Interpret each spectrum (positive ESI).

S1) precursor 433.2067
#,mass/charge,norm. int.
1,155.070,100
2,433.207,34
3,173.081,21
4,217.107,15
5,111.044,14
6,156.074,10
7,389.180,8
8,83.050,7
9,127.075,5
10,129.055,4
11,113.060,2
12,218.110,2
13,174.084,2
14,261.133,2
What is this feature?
[M+H]+ of C20H32O10; best candidate, uncertain: 1,4,7,14,17,20-hexaoxacyclohexacosane-8,13,21,26-tetrone, O=C1CCCCC(=O)OCCOCCOC(=O)CCCCC(=O)OCCOCCO1. (p = 0.67). RT = 61 s.
Peak assignments: m/z 83.050 C5H7O+ | m/z 111.044 C6H7O2+ | m/z 127.075 C7H11O2+ | m/z 129.055 C6H9O3+ | m/z 217.107 C10H17O5+ | m/z 389.180 C18H29O9+ loss of C2H4O | m/z 433.207 precursor
Candidates for C20H32O10 [M+H]+, with the chance of each: 0.67 1,4,7,14,17,20-hexaoxacyclohexacosane-8,13,21,26-tetrone, O=C1CCCCC(=O)OCCOCCOC(=O)CCCCC(=O)OCCOCCO1 | 0.33 other

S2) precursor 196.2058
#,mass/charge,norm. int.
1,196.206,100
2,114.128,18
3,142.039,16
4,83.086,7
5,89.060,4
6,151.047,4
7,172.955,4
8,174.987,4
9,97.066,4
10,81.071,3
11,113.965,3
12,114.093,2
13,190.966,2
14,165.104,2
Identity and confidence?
Ion formula C13H26N+; adduct and structure open. This scan alone may not settle the call. RT = 54 s

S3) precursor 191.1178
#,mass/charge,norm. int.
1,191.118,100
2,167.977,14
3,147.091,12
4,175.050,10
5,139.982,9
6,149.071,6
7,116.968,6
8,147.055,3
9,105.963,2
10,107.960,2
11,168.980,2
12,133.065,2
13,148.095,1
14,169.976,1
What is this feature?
Tentative composition C11H15N2O+. This scan alone may not settle the call. RT = 57 s

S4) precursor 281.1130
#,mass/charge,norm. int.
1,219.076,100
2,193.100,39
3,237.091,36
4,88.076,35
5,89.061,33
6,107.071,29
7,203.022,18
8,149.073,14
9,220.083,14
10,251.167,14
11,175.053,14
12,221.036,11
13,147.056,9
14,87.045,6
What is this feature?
Tentative composition C13H17N2O5+. This scan alone may not settle the call. (p = 0.70). RT = 56 s.
Peak assignments: m/z 87.045 C4H7O2+ | m/z 88.076 C4H10NO+ | m/z 89.061 C4H9O2+ | m/z 107.071 C4H11O3+ | m/z 147.056 C8H7N2O+ | m/z 149.073 C8H9N2O+ | m/z 175.053 C9H7N2O2+ | m/z 219.076 C11H11N2O3+ loss of C2H6O2
Candidates for C13H18N2O6 [M+H-H2O]+, with the chance of each: 0.16 Cc1ccc(NC(=O)OCCO)cc1NC(=O)OCCO | 0.84 other

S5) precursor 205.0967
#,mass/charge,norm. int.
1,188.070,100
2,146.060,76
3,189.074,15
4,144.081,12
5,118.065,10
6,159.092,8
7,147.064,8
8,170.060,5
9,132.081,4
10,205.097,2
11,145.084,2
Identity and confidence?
Likely Tryptophan, NC(Cc1c[nH]c2ccccc12)C(=O)O (C11H12N2O2, [M+H]+). Likely class: Indoles and derivatives. (p = 0.84). RT = 60 s.
Peak assignments: m/z 118.065 C8H8N+ (piece *c1c[nH]c2ccccc12) | m/z 144.081 C10H10N+ loss of CH3NO2 | m/z 146.060 C9H8NO+ loss of C2H5NO | m/z 159.092 C10H11N2+ tryptophan immonium | m/z 170.060 C11H8NO+ loss of H2O + NH3 | m/z 188.070 C11H10NO2+ loss of NH3 | m/z 205.097 precursor
Candidates for C11H12N2O2 [M+H]+, with the chance of each: 0.84 Tryptophan, NC(Cc1c[nH]c2ccccc12)C(=O)O | 0.16 other

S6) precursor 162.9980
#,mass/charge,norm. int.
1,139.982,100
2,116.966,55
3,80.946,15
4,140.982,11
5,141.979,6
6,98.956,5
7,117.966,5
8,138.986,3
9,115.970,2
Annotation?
Likely inorganic or metal-containing ion. (p = 0.80). RT = 60 s

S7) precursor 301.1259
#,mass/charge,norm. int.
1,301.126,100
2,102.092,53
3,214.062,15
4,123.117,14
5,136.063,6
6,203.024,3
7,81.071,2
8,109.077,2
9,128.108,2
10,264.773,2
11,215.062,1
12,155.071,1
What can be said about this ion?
Ion C13H18N4NaO3+, likely [M+Na]+ of C13H18N4O3; structure open. Another ion of the same compound would help confirm this. (p = 0.74). RT = 54 s.
Peak assignments: m/z 81.071 C6H9+ | m/z 102.092 C5H12NO+ | m/z 109.077 C6H9N2+ | m/z 123.117 C9H15+ | m/z 214.062 C11H8N3O2+ loss of C2H10NNaO | m/z 301.126 precursor

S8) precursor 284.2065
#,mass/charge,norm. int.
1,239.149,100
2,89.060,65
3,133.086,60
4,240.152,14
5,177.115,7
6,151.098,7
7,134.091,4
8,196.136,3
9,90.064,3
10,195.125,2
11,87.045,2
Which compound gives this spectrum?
[M+NH4]+ of C12H26O6; best candidate, uncertain: 3,6,9,12,15-Pentaoxaheptadecan-1-ol, CCOCCOCCOCCOCCOCCO. Likely class: Organooxygen compounds. (p = 0.55). RT = 59 s.
Peak assignments: m/z 89.060 C4H9O2+ | m/z 151.098 C6H15O4+ | m/z 239.149 C10H23O6+ loss of C2H7N
Candidates for C12H26O6 [M+NH4]+, with the chance of each: 0.55 3,6,9,12,15-Pentaoxaheptadecan-1-ol, CCOCCOCCOCCOCCOCCO | 0.45 other

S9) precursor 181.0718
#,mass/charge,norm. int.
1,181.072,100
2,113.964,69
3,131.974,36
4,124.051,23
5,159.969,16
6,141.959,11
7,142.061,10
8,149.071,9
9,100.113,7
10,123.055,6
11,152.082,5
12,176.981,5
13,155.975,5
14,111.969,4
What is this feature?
Ion formula C7H9N4O2+; adduct and structure open. Some main peaks are unassigned, so the spectrum may be mixed. RT = 58 s

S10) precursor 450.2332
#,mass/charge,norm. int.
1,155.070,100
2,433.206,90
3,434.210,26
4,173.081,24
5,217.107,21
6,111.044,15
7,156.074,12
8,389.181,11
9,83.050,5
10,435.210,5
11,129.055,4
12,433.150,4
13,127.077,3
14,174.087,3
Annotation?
Likely 1,4,7,14,17,20-hexaoxacyclohexacosane-8,13,21,26-tetrone, O=C1CCCCC(=O)OCCOCCOC(=O)CCCCC(=O)OCCOCCO1 (C20H32O10, [M+NH4]+). Likely class: Carboxylic acids and derivatives. (p = 0.74). RT = 62 s.
Peak assignments: m/z 83.050 C5H7O+ | m/z 111.044 C6H7O2+ | m/z 129.055 C6H9O3+ | m/z 217.107 C10H17O5+ | m/z 389.181 C18H29O9+ loss of C2H7NO | m/z 433.206 C20H33O10+ loss of NH3
Candidates for C20H32O10 [M+NH4]+, with the chance of each: 0.74 1,4,7,14,17,20-hexaoxacyclohexacosane-8,13,21,26-tetrone, O=C1CCCCC(=O)OCCOCCOC(=O)CCCCC(=O)OCCOCCO1 | 0.26 other

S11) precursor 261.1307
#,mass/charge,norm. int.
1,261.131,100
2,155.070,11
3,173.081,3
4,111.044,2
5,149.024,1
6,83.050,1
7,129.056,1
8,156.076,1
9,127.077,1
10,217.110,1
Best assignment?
Likely pentaethylene glycol, OCCOCCOCCOCCOCCO (C10H22O6, [M+Na]+). Likely class: Organooxygen compounds. Another ion of the same compound would help confirm this. (p = 0.84). RT = 60 s.
Peak assignments: m/z 83.050 C5H7O+ | m/z 111.044 C6H7O2+ | m/z 127.077 C7H11O2+ | m/z 129.056 C6H9O3+ | m/z 261.131 precursor

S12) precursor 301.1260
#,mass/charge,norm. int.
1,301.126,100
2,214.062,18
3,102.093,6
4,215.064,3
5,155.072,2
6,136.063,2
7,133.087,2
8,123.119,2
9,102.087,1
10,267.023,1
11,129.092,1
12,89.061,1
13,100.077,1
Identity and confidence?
Ion C13H18N4NaO3+, likely [M+Na]+ of C13H18N4O3; structure open. Another ion of the same compound would help confirm this. (p = 0.82). RT = 60 s.
Peak assignments: m/z 100.077 C5H10NO+ | m/z 102.093 C5H12NO+ | m/z 123.119 C9H15+ | m/z 129.092 C7H13O2+ | m/z 214.062 C11H8N3O2+ loss of C2H10NNaO | m/z 301.126 precursor

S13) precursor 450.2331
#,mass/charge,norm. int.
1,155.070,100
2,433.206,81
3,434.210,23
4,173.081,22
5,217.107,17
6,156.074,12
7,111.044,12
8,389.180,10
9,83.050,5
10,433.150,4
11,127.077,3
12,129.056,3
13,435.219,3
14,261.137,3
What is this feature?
Likely 1,4,7,14,17,20-hexaoxacyclohexacosane-8,13,21,26-tetrone, O=C1CCCCC(=O)OCCOCCOC(=O)CCCCC(=O)OCCOCCO1 (C20H32O10, [M+NH4]+). Likely class: Carboxylic acids and derivatives. (p = 0.74). RT = 56 s.
Peak assignments: m/z 83.050 C5H7O+ | m/z 111.044 C6H7O2+ | m/z 217.107 C10H17O5+ | m/z 389.180 C18H29O9+ loss of C2H7NO | m/z 433.206 C20H33O10+ loss of NH3
Candidates for C20H32O10 [M+NH4]+, with the chance of each: 0.74 1,4,7,14,17,20-hexaoxacyclohexacosane-8,13,21,26-tetrone, O=C1CCCCC(=O)OCCOCCOC(=O)CCCCC(=O)OCCOCCO1 | 0.26 other

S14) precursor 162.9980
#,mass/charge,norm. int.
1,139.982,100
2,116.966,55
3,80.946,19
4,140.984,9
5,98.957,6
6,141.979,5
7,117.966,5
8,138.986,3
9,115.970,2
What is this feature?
Likely inorganic or metal-containing ion. (p = 0.80). RT = 54 s

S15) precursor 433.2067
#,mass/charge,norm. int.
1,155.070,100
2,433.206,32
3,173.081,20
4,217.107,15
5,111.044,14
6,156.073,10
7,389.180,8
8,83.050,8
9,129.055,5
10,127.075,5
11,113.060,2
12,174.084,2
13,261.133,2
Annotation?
[M+H]+ of C20H32O10; best candidate, uncertain: 1,4,7,14,17,20-hexaoxacyclohexacosane-8,13,21,26-tetrone, O=C1CCCCC(=O)OCCOCCOC(=O)CCCCC(=O)OCCOCCO1. Likely class: Carboxylic acids and derivatives. (p = 0.67). RT = 55 s.
Peak assignments: m/z 83.050 C5H7O+ | m/z 111.044 C6H7O2+ | m/z 127.075 C7H11O2+ | m/z 129.055 C6H9O3+ | m/z 217.107 C10H17O5+ | m/z 389.180 C18H29O9+ loss of C2H4O | m/z 433.206 precursor
Candidates for C20H32O10 [M+H]+, with the chance of each: 0.67 1,4,7,14,17,20-hexaoxacyclohexacosane-8,13,21,26-tetrone, O=C1CCCCC(=O)OCCOCCOC(=O)CCCCC(=O)OCCOCCO1 | 0.33 other

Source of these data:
Organism or sample type: Homo sapiens
Acquired on: Q Exactive
Study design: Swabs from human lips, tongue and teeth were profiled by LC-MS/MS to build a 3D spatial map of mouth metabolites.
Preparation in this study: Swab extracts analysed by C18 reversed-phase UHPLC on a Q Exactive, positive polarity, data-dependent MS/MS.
Method: C18 RP-UHPLC, Q Exactive, positive mode
Material: mouth swab
Title: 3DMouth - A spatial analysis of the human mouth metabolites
